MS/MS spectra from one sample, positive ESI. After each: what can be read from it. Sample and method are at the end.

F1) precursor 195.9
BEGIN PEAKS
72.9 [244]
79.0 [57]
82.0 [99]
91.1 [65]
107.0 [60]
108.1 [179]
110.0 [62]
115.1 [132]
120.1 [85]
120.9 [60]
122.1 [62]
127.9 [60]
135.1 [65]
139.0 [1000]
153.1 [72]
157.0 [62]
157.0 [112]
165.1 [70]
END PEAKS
Reads as inorganic or metal-containing ion. A better scan would help confirm this. (p = 0.74). RT = 3.2 min

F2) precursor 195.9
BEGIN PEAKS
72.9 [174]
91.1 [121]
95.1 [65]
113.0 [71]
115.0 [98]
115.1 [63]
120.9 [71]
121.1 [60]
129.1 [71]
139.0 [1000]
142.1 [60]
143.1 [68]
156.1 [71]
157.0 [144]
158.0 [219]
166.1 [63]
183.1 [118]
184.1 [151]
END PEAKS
Reads as inorganic or metal-containing ion. A better scan would help confirm this. (p = 0.75). RT = 4.1 min

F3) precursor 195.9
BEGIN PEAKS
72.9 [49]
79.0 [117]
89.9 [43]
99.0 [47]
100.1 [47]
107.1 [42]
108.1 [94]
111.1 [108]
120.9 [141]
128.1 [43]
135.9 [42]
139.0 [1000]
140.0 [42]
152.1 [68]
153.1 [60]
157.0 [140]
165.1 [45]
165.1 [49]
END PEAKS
Reads as inorganic or metal-containing ion. (p = 0.65). RT = 4.4 min

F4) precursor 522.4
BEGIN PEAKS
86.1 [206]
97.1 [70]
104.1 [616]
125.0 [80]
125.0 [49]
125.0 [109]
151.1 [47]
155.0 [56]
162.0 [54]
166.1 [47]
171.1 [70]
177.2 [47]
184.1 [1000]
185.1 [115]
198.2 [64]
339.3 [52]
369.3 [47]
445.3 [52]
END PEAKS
Ion formula probably C26H53NO7P+. A better scan would help confirm this. RT = 5.2 min

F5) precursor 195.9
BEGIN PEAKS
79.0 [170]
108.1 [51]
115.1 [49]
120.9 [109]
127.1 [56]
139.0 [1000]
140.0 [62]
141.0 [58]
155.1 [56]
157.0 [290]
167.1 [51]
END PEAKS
Reads as inorganic or metal-containing ion. (p = 0.80). RT = 5.8 min

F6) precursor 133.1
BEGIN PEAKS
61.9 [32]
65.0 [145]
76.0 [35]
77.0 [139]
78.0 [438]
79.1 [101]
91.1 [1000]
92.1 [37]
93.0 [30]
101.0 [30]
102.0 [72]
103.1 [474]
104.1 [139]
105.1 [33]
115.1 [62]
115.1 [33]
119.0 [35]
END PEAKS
Ion formula probably C7H17S+. A better scan would help confirm this. RT = 8.2 min

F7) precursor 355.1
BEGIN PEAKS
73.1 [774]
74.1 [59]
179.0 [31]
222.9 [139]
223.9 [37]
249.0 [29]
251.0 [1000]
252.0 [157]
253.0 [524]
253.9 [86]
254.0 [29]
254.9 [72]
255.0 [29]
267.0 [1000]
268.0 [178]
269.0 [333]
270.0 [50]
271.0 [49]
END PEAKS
Reads as inorganic or metal-containing ion. A better scan would help confirm this. (p = 0.68). RT = 13.1 min
